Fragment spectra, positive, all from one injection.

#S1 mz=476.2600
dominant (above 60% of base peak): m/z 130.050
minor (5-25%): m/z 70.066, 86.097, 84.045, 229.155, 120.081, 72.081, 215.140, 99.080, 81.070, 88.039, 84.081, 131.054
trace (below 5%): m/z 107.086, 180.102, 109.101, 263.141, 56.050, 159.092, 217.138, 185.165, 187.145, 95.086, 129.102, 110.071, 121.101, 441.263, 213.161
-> Low-mass fragments fit 130.050 C5H8NO3+, 120.081 C8H10N+, 88.039 C3H6NO2+, 86.097 C5H12N+, 84.081 C5H10N+, 84.045 C4H6NO+, 81.070 C6H9+, 72.081 C4H10N+, 70.066 C4H8N+. Often a marker: 86.097 (leucine or isoleucine immonium), 84.045 (glutamate or glutamine fragment), 70.066 (proline immonium); isomers are possible. Retention 159 s.

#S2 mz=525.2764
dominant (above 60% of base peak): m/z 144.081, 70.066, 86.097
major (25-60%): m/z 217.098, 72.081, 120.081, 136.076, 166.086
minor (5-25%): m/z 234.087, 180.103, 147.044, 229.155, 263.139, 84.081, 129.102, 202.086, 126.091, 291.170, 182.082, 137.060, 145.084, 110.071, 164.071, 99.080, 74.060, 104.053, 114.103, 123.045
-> Low-mass fragments fit 144.081 C10H10N+, 120.081 C8H10N+, 86.097 C5H12N+, 84.081 C5H10N+, 74.060 C3H8NO+, 72.081 C4H10N+, 70.066 C4H8N+. Often a marker: 120.081 (phenylalanine immonium), 86.097 (leucine or isoleucine immonium), 84.081 (lysine or pipecolate immonium); isomers are possible. Retention 160 s.

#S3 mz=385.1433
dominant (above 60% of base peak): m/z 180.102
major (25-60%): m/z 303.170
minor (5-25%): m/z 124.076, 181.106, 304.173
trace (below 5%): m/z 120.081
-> Ranked ion formulas (unconfirmed): C17H25N2O6S+, score 0.24. Retention 160 s.

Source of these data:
Species: Rattus norvegicus
Mass spectrometer: Q Exactive
Sample metadata: material: feces
Dataset: ONR RatStudy
